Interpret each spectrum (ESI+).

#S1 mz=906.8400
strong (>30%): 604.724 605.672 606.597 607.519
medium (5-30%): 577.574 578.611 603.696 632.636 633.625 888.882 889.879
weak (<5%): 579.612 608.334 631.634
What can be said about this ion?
Ion formula probably C57H110NO6+. The selected precursor is its M+2 isotope peak. Elutes at 28.8 min.

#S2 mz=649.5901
strong (>30%): 649.591 [C45H77O2+ precursor]
medium (5-30%): 95.085 [C7H11+] 109.101 [C8H13+] 121.101 [C9H13+] 123.117 [C9H15+] 135.117 [C10H15+] 149.132 [C11H17+] 301.289 [C22H37+] 313.289 [C23H37+] 319.262 [C21H35O2+] 321.278 [C21H37O2+] 327.304 [C24H39+] 333.278 [C22H37O2+] 341.319 [C25H41+] 347.294 [C23H39O2+] 361.310 [C24H41O2+] 373.310 [C25H41O2+] 387.325 [C26H43O2+] 441.372 [C30H49O2+]
weak (<5%): 163.148 [C12H19+] 329.320 [C24H41+] 415.356 [C28H47O2+]
Identity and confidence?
Ion formula probably C45H77O2+. Elutes at 28.7 min.

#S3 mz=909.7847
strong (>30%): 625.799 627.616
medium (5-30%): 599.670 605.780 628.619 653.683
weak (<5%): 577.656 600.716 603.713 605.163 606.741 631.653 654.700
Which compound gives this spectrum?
Ion formula C57H106NaO6+; adduct and structure open. This scan alone may not settle the call. Elutes at 28.8 min.

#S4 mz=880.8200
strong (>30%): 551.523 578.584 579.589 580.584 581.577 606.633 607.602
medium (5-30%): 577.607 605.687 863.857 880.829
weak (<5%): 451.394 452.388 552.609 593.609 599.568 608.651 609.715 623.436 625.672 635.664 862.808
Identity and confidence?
Ion formula probably C55H108NO6+. The selected precursor is its M+2 isotope peak. Elutes at 29.0 min.

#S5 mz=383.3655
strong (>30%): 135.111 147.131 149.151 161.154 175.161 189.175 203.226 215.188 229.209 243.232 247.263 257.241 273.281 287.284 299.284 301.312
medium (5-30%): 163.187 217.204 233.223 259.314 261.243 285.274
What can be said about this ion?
Ion formula C28H47+; adduct and structure open. This scan alone may not settle the call. Some main peaks are unassigned, so the spectrum may be mixed. Elutes at 28.9 min.

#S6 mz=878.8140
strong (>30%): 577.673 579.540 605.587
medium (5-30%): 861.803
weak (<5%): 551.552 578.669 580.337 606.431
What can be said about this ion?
Ion formula probably C55H108NO6+. Elutes at 28.8 min.

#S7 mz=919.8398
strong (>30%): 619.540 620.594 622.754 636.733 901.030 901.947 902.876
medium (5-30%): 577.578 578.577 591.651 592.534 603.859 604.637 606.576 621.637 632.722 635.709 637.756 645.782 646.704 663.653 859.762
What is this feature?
Ion formula probably C57H111N2O6+. Another ion of the same compound would help confirm this. Elutes at 28.9 min.

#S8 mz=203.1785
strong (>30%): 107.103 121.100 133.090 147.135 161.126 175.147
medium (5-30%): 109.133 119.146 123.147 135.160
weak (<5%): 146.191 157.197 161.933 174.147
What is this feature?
Ion formula probably C15H23+. This scan alone may not settle the call. Some main peaks are unassigned, so the spectrum may be mixed. Elutes at 28.7 min.

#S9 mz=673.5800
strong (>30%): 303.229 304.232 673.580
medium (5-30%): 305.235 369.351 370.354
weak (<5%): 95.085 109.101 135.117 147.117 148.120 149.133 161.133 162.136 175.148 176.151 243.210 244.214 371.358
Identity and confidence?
Ion formula probably C45H76NaO2+. The selected precursor is its M+2 isotope peak. Elutes at 28.7 min.

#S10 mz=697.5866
strong (>30%): 329.245 [C20H34NaO2+] 697.588 [C47H78NaO2+ precursor]
medium (5-30%): 147.117 [C11H15+] 161.132 [C12H17+] 311.294 [C20H39O2+] 369.351 [C27H45+]
weak (<5%): 95.085 109.101 121.101 123.116 133.101 135.116 149.132 175.148 215.179 217.195 243.210 247.242 257.226 259.240 312.297
Best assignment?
C47H78NaO2+; most likely C47H78O2 as [M+Na]+. No structure assigned. Class: Steroids and steroid derivatives. Elutes at 28.8 min.

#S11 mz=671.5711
strong (>30%): 303.229 [C18H32NaO2+] 671.573 [C45H76NaO2+ precursor]
medium (5-30%): 147.117 [C11H15+] 304.232 369.351 [C27H45+]
weak (<5%): 95.085 109.101 121.101 123.116 135.117 149.132 161.132 [C12H17+] 175.148 201.163 203.179 215.179 243.210 257.226 259.242 273.258 287.274 370.354
Identity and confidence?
Tentatively the lipid CE 18:2 (C45H76O2, [M+Na]+). Elutes at 28.7 min.

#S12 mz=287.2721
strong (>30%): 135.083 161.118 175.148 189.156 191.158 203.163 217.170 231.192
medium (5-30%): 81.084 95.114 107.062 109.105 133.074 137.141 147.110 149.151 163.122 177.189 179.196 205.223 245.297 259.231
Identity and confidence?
Ion formula C21H35+; adduct and structure open. This scan alone may not settle the call. Some main peaks are unassigned, so the spectrum may be mixed. Elutes at 28.6 min.

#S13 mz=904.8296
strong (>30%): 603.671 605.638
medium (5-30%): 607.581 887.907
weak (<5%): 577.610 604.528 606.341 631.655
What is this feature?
Ion formula C57H110NO6+; adduct and structure open. This scan alone may not settle the call. Some main peaks are unassigned, so the spectrum may be mixed. Elutes at 28.9 min.

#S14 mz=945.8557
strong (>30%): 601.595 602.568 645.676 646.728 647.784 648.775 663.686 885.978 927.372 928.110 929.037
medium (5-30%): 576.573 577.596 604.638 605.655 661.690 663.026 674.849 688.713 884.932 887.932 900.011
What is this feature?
Ion formula probably C59H113N2O6+. Another ion of the same compound would help confirm this. Elutes at 28.8 min.

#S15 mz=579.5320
strong (>30%): 95.085 [C7H11+] 579.532 [C37H71O4+ precursor]
medium (5-30%): 97.101 [C7H13+] 109.101 [C8H13+] 111.116 [C8H15+] 123.117 [C9H15+] 137.132 [C10H17+] 239.237 [C16H31O+] 267.268 [C18H35O+]
weak (<5%): 96.088 110.104 121.101 [C9H13+] 124.120 125.132 [C9H17+] 135.117 [C10H15+] 151.148 [C11H19+] 165.164 [C12H21+] 221.226 [C16H29+] 240.240 249.258 [C18H33+] 265.253 266.256
Identity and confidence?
Ion formula probably C37H71O4+. Elutes at 28.8 min.

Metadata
Organism or sample type: Homo sapiens
MS platform: LTQ Velos ETD
Method: LC-MS/MS lipidomics positive mode
Clinical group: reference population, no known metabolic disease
Material: blood plasma
Data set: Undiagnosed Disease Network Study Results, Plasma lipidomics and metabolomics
